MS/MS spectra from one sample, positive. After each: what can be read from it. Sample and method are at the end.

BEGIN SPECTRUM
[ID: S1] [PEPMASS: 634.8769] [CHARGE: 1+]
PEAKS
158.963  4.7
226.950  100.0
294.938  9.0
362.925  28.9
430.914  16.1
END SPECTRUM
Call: Likely inorganic or metal-containing ion. Retention time: 18.4 min.

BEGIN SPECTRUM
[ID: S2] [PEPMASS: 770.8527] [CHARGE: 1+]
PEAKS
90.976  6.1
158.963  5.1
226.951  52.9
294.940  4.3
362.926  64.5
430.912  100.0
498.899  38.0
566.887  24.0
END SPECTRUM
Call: Probably not a sample metabolite as such: salt cluster ion, C11H7O18F6Na10+. Retention time: 18.5 min.

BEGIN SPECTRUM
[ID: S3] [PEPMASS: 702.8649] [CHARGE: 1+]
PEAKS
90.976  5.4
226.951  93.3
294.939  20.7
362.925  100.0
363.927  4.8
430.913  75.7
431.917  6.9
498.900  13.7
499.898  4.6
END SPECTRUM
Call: Probably not a sample metabolite as such: salt cluster ion, C10H10O20Na11+. Retention time: 18.5 min.

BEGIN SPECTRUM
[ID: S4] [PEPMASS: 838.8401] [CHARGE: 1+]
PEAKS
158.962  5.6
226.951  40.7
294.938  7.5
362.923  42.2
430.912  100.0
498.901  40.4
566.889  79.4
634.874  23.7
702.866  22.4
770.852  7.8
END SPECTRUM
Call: Probably not a sample metabolite as such: salt cluster ion, C12H8O20F6Na11+. Retention time: 18.5 min.

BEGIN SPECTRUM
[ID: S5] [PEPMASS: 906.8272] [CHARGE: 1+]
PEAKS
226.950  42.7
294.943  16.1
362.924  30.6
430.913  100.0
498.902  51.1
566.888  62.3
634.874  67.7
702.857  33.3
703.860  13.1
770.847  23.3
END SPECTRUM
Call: Probably not a sample metabolite as such: salt cluster ion, C13H13O26Na14+. Retention time: 18.6 min.

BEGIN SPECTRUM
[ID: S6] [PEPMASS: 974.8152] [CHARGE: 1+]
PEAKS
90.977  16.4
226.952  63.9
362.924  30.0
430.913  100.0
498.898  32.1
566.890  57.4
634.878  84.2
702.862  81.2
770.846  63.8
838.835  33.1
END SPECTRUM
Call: Probably not a sample metabolite as such: salt cluster ion, C14H14O28Na15+. Retention time: 18.6 min.

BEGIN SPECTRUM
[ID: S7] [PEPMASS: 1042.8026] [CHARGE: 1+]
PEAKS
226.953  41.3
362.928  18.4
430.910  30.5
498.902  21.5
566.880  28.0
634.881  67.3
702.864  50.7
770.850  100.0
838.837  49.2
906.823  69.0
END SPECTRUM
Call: Probably not a sample metabolite as such: salt cluster ion, C15H13O28F3Na15+. Retention time: 18.6 min.

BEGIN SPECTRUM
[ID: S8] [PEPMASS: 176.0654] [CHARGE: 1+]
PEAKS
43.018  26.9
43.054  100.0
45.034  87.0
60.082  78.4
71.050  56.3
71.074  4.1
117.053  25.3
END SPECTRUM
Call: Small ions: 45.034 C2H5O+, 43.018 C2H3O+. Retention time: 18.7 min.

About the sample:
Source: Homo sapiens
MS platform: 6545 Q-TOF LC/MS
Run details: dose: 5 uL injection
Data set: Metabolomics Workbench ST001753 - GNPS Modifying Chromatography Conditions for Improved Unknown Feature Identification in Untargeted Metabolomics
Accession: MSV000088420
